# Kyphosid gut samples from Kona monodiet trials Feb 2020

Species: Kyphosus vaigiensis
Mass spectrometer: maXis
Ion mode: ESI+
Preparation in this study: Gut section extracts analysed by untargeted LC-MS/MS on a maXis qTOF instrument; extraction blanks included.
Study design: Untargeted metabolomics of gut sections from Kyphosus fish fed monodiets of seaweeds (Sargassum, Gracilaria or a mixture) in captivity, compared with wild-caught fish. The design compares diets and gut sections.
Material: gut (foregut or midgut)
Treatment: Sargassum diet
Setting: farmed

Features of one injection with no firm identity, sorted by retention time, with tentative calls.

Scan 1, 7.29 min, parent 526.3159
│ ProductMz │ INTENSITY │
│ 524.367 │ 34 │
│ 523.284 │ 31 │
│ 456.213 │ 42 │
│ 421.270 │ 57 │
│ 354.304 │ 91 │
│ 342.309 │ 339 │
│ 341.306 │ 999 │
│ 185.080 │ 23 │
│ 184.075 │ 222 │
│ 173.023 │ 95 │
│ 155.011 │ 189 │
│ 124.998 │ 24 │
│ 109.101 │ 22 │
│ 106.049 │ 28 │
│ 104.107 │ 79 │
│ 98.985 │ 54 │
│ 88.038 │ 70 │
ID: Tentatively the lipid LPS 18:0 (C24H48NO9P, [M+H]+).

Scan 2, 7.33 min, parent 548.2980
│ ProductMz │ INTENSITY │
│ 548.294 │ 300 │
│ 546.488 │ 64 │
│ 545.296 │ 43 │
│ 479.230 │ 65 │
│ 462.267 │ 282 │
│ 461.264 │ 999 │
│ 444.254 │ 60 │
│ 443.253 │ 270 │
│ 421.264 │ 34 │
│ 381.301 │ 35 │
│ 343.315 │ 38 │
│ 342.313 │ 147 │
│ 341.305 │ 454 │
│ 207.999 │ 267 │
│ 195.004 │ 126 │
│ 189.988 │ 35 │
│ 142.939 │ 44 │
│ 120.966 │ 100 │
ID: Tentatively the lipid LPS 18:0 (C24H48NO9P, [M+Na]+).

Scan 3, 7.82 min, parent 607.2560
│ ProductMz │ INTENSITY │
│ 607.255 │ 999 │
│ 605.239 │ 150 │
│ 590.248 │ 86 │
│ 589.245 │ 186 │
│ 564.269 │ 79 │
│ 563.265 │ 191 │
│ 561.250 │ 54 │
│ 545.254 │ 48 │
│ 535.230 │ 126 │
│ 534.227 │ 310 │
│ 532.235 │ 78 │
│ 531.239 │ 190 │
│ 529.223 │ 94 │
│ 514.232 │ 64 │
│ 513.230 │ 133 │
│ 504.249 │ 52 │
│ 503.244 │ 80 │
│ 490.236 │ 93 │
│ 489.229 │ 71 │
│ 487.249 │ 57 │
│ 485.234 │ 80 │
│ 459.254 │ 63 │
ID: Precursor loses H2O to 589.245, CO2 to 563.265, CH2O2 to 561.250. Ion C35H35N4O6+, likely [M+H]+ of C35H34N4O6; structure open. Likely class: Tetrapyrroles and derivatives. This scan alone may not settle the call.
Ranked candidates for C35H34N4O6 [M+H]+: C=Cc1c(C)c2cc3nc(cc4[nH]c(cc5nc(cc1[nH]2)C(C)=C5CCC(=O)O)c(C)c4C=CC(=O)O)C(CCC(=O)O)=C3C 0.26; C=CC1=C(C)C2=NC1=CC1=NC(=CC3=NC(=C(CC(=O)OC)C4=NC(=C2)C(C)=C4CCC(=O)O)C(C(=O)O)=C3C)C(CC)=C1C (in silico) 0.04; other 0.70

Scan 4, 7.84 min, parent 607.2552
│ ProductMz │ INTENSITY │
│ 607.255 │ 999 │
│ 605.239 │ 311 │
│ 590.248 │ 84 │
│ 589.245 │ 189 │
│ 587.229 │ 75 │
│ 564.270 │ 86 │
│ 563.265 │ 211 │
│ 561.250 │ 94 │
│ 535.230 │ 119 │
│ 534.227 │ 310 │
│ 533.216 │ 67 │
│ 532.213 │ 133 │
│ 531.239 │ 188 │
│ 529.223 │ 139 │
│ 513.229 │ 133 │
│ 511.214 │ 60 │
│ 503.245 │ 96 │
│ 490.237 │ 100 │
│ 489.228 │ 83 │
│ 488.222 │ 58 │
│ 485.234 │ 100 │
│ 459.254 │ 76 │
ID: Precursor loses H2O to 589.245, CO2 to 563.265, CH2O2 to 561.250. Ion C35H35N4O6+, likely [M+H]+ of C35H34N4O6; structure open. Likely class: Tetrapyrroles and derivatives.
Ranked candidates for C35H34N4O6 [M+H]+: C=Cc1c(C)c2cc3nc(cc4[nH]c(cc5nc(cc1[nH]2)C(C)=C5CCC(=O)O)c(C)c4C=CC(=O)O)C(CCC(=O)O)=C3C 0.29; C=CC1=C(C)C2=NC1=CC1=NC(=CC3=NC(=C(CC(=O)OC)C4=NC(=C2)C(C)=C4CCC(=O)O)C(C(=O)O)=C3C)C(CC)=C1C (in silico) 0.05; other 0.66

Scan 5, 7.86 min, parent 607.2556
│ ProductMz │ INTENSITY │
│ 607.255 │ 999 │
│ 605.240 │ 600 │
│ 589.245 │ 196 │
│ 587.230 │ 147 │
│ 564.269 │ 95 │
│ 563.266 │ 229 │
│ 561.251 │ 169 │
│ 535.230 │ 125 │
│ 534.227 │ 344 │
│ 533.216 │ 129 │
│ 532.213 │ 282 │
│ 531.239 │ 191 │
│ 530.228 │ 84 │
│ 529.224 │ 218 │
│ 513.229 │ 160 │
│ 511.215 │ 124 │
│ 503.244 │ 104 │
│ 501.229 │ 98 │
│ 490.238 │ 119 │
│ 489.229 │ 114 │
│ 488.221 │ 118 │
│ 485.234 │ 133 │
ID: Precursor loses H2O to 589.245, CO2 to 563.266, CH2O2 to 561.251. Ion C35H35N4O6+, likely [M+H]+ of C35H34N4O6; structure open. Likely class: Tetrapyrroles and derivatives.
Ranked candidates for C35H34N4O6 [M+H]+: C=Cc1c(C)c2cc3nc(cc4[nH]c(cc5nc(cc1[nH]2)C(C)=C5CCC(=O)O)c(C)c4C=CC(=O)O)C(CCC(=O)O)=C3C 0.29; C=CC1=C(C)C2=NC1=CC1=NC(=CC3=NC(=C(CC(=O)OC)C4=NC(=C2)C(C)=C4CCC(=O)O)C(C(=O)O)=C3C)C(CC)=C1C (in silico) 0.05; other 0.66

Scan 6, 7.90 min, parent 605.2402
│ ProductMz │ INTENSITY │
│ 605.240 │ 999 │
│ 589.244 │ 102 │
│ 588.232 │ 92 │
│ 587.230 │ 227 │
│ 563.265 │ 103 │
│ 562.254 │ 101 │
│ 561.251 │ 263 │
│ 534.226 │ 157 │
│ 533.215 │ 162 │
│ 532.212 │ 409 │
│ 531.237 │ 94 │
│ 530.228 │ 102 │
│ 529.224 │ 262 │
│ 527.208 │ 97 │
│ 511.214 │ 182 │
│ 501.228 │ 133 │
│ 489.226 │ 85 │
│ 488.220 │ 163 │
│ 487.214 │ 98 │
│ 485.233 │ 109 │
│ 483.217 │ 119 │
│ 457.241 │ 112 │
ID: Precursor loses H2O to 587.230, CO2 to 561.251, C2H2O3 to 531.237. Ion C35H33N4O6+, likely [M+H]+ of C35H32N4O6; structure open. Likely class: Tetrapyrroles and derivatives.
Ranked candidates for C35H32N4O6 [M+H]+: C=Cc1c(C)c2cc3nc(c4c5[nH]c(cc6nc(cc1[nH]2)C(C)=C6CC)c(C)c5C(=O)C4(O)C(=O)OC)C(C=CC(=O)O)=C3C 0.16; C=CC1=C(C)C2=CC3=NC(=CC4=NC(=CC5=NC(=CC1=N2)C(C)=C5CCC(=O)O)C(CCC(=O)O)=C4C)C(C)=C3C=CC(=O)O (in silico) 0.08; other 0.76

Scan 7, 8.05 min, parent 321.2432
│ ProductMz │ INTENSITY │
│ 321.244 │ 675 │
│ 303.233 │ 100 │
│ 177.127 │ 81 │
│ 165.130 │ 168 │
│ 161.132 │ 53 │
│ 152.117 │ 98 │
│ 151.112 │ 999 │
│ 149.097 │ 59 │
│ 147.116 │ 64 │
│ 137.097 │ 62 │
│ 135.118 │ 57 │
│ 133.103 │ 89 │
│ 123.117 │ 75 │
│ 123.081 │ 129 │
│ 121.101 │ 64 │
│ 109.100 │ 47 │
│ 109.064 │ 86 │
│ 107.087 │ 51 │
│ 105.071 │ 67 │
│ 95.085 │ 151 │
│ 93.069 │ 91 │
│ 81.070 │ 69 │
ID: The ion is C20H33O3+. This scan alone may not settle the call.

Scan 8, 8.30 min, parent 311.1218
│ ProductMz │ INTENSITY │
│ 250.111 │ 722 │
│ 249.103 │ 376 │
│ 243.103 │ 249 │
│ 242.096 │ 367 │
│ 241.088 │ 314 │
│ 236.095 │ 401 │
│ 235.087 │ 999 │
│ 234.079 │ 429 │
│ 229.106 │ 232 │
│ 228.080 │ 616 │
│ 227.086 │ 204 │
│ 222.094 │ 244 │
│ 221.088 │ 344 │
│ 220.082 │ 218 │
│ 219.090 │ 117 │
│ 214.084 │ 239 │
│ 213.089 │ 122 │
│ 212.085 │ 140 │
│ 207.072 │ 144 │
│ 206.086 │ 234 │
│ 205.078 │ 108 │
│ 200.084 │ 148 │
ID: Tentative formulas, best first: C18H19N2OS+ (score 0.62, explains 72%). Top candidate: [M+H]+ of C18H18N2OS.

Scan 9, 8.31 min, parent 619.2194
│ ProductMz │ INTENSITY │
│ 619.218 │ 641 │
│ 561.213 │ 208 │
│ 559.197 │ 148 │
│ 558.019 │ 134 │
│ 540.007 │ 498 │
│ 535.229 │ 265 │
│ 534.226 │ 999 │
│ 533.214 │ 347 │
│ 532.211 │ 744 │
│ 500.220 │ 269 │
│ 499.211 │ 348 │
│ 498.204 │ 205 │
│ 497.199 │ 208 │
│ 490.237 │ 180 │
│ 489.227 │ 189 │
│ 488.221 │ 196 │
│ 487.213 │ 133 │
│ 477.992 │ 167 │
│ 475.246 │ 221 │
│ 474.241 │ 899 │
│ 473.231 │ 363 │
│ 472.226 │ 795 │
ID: Precursor loses C2H4O2 to 559.197. Tentative formulas, best first: C34H35O11+ (score 0.46, explains 83%).

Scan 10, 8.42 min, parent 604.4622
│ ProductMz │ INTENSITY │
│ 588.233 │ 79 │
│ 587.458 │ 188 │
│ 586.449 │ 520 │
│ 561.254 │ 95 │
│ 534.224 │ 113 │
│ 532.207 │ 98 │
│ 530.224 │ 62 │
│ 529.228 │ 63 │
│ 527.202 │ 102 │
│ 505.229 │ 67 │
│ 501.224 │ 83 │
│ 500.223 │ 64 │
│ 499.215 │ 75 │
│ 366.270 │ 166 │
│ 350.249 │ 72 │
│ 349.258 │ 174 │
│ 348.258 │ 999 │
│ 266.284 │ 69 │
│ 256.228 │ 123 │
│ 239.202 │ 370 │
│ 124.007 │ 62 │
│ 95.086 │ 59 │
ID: Precursor loses H2O to 586.449. [M+H]+ of C33H65NO6S; a weak lead is CCCCCC=CCCCCCCC(O)C(=O)NC(CS(=O)(=O)O)C(O)CCCCCCCCCCCCCCC or something close to it. Likely class: Fatty Acyls.
Ranked candidates for C33H65NO6S [M+H]+: CCCCCC=CCCCCCCC(O)C(=O)NC(CS(=O)(=O)O)C(O)CCCCCCCCCCCCCCC 0.10; CC(C)CCCCCCCCCCCCC(O)C(CS(=O)(=O)O)NC(=O)C(=O)CCCCCCCCCCC(C)C 0.03; other 0.87

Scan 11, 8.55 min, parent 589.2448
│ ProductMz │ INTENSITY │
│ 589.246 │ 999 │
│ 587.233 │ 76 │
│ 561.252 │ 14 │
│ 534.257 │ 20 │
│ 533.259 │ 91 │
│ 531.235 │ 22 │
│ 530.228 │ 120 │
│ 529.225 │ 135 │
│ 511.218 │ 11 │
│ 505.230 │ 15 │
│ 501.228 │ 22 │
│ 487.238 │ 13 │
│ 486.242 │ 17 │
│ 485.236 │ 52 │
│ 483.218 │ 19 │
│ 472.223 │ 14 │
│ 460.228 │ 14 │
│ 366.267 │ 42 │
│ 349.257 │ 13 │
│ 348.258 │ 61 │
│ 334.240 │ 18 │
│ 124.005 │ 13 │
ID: Ion C35H33N4O5+, likely [M+H]+ of C35H32N4O5; structure open. Likely class: Tetrapyrroles and derivatives. This scan alone may not settle the call.
Ranked candidates for C35H32N4O5 [M+H]+: C=Cc1c(C)c2cc3nc(c4c5[nH]c(cc6nc(cc1[nH]2)C(C)=C6CC)c(C)c5C(=O)C4C(=O)OC)C(C=CC(=O)O)=C3C 0.31; other 0.69

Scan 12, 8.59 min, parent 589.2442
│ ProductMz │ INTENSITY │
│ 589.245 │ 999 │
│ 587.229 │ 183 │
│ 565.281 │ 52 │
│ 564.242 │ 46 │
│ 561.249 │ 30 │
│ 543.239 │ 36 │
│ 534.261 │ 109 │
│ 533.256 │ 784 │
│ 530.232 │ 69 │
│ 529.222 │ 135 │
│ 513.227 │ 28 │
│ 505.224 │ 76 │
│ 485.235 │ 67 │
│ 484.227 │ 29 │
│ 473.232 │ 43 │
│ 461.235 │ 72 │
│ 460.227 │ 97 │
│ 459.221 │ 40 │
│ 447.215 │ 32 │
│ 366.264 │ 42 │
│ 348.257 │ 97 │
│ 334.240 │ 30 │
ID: Precursor loses C2H4O2 to 529.222. Ion C35H33N4O5+, likely [M+H]+ of C35H32N4O5; structure open. Likely class: Tetrapyrroles and derivatives. This scan alone may not settle the call.
Ranked candidates for C35H32N4O5 [M+H]+: C=Cc1c(C)c2cc3nc(c4c5[nH]c(cc6nc(cc1[nH]2)C(C)=C6CC)c(C)c5C(=O)C4C(=O)OC)C(C=CC(=O)O)=C3C 0.31; other 0.69

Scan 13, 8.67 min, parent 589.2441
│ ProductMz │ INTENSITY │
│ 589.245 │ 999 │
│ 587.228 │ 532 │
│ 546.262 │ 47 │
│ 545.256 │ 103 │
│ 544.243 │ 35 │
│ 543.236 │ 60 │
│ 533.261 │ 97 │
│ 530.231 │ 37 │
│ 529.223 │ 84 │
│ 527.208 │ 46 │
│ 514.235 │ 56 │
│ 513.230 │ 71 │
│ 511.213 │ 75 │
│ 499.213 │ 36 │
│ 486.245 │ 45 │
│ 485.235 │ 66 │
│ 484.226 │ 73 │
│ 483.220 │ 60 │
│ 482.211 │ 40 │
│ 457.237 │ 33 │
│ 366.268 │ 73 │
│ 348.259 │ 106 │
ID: Precursor loses CH2O2 to 543.236, C2H4O2 to 529.223. Ion formula probably C35H33N4O5+.

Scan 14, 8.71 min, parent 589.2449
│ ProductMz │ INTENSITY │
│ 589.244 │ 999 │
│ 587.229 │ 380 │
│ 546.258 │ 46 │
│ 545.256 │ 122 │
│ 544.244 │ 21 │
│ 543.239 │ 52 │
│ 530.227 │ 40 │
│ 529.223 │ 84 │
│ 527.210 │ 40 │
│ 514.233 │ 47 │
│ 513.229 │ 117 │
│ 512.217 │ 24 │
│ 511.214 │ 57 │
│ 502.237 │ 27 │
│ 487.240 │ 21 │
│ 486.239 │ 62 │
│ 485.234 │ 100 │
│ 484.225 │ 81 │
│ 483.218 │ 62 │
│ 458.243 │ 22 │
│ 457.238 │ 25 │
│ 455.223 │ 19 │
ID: Precursor loses CO2 to 545.256, CH2O2 to 543.239, C2H4O2 to 529.223. Ion formula probably C35H33N4O5+.
Ranked candidates for C35H32N4O5 [M+H]+: C=Cc1c(C)c2cc3nc(c4c5[nH]c(cc6nc(cc1[nH]2)C(C)=C6CC)c(C)c5C(=O)C4C(=O)OC)C(C=CC(=O)O)=C3C 0.47; other 0.53

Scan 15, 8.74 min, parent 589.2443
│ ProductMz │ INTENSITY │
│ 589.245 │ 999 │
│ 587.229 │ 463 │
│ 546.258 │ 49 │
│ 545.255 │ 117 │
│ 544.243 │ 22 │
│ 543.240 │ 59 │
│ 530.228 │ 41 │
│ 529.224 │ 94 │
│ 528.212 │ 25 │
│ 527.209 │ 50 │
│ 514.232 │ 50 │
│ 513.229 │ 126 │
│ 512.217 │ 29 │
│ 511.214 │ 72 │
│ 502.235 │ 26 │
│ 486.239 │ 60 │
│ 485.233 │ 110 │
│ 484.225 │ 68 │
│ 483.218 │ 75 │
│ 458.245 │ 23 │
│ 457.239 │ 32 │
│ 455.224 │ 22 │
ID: Precursor loses CO2 to 545.255, CH2O2 to 543.240, C2H4O2 to 529.224. Ion formula probably C35H33N4O5+.
Ranked candidates for C35H32N4O5 [M+H]+: C=Cc1c(C)c2cc3nc(c4c5[nH]c(cc6nc(cc1[nH]2)C(C)=C6CC)c(C)c5C(=O)C4C(=O)OC)C(C=CC(=O)O)=C3C 0.47; other 0.53

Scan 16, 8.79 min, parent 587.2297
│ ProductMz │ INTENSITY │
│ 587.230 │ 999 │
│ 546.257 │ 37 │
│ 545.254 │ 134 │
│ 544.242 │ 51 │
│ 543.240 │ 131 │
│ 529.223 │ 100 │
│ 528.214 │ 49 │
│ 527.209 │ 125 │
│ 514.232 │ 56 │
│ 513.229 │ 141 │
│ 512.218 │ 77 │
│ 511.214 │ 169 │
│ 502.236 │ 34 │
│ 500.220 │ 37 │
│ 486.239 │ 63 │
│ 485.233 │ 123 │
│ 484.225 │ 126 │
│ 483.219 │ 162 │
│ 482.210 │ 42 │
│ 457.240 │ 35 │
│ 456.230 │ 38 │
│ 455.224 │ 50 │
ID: Precursor loses CO2 to 543.240, C2H4O2 to 527.209, C2H2O3 to 513.229. Tentative formulas, best first: C34H35O9+ (score 0.62, explains 83%); C22H39N2O16+ (score 0.30, explains 82%).

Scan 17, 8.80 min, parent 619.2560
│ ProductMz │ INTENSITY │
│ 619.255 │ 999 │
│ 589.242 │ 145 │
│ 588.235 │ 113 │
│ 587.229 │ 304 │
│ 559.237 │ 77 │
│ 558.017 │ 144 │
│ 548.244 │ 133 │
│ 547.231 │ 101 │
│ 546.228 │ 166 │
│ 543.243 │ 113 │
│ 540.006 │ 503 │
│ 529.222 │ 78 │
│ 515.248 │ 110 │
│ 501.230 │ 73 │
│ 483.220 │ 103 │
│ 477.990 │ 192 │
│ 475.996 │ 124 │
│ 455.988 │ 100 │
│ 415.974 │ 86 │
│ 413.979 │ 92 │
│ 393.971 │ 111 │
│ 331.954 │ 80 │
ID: Precursor loses CH2O to 589.242, CH4O to 587.229.

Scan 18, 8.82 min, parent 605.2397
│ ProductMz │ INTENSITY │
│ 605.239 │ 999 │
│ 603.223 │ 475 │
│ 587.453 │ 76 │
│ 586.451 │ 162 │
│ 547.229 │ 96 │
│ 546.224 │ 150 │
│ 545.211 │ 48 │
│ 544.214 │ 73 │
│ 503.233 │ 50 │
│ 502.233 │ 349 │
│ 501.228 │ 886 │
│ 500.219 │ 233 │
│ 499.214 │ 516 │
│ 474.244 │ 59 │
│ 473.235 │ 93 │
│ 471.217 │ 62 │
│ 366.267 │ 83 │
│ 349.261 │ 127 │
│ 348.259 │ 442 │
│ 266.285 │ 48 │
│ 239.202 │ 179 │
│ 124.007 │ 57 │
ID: Ion formula probably C35H33N4O6+. Likely class: Tetrapyrroles and derivatives.
Ranked candidates for C35H32N4O6 [M+H]+: C=Cc1c(C)c2cc3nc(c4c5[nH]c(cc6nc(cc1[nH]2)C(C)=C6CC)c(C)c5C(=O)C4(O)C(=O)OC)C(C=CC(=O)O)=C3C 0.42; other 0.58

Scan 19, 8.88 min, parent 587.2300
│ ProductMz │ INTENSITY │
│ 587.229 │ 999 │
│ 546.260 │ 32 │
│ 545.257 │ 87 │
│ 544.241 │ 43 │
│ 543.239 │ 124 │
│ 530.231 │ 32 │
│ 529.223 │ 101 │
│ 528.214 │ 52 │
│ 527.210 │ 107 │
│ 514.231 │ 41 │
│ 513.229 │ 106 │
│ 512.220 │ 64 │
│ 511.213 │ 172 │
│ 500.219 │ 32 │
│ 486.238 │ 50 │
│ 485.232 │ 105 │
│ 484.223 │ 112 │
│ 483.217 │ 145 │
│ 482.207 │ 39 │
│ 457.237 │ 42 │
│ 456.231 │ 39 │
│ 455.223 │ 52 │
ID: Precursor loses CO2 to 543.239, C2H4O2 to 527.210, C2H2O3 to 513.229. Tentative formulas, best first: C34H35O9+ (score 0.27, explains 87%).

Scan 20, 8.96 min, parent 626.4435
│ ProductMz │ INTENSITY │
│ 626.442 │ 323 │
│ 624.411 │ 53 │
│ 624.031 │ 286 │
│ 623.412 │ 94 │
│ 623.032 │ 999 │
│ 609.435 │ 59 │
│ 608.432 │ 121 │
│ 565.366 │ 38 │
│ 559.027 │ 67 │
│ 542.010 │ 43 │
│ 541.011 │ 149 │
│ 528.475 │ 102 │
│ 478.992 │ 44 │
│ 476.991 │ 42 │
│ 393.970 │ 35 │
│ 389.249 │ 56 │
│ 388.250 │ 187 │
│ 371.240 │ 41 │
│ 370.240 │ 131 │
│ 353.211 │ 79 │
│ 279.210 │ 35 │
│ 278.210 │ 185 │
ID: Precursor loses H2O to 608.432. Ion formula probably C33H65NNaO6S+. This ion alone may not settle the call. Some main peaks are unassigned, so the spectrum may be mixed.

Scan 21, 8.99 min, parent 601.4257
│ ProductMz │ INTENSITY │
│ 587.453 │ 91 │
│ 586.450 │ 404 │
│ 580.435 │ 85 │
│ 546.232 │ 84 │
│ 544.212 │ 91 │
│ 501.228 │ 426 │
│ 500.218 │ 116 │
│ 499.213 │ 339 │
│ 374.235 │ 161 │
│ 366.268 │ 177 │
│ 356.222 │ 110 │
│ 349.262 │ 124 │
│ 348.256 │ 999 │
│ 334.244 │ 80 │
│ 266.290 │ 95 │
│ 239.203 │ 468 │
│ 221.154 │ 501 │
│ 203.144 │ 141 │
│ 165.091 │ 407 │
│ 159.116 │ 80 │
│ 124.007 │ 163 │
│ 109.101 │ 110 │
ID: Ion formula probably C40H57O4+. This scan alone may not settle the call. Some main peaks are unassigned, so the spectrum may be mixed.

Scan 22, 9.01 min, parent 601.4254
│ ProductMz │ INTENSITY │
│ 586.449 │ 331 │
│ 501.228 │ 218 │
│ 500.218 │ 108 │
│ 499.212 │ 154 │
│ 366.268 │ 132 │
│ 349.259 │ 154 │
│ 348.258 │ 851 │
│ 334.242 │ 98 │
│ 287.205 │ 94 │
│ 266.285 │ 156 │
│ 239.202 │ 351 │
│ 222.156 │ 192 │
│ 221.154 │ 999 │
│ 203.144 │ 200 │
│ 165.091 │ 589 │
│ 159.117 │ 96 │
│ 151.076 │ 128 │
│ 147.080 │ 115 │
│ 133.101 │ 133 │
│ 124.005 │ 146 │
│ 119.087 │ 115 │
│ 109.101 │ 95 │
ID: By mass alone: 159.117 C12H15+, 151.076 C9H11O2+, 133.101 C10H13+, 109.101 C8H13+. Tentative formulas, best first: C35H57N2O6+ (score 0.31, explains 68%).
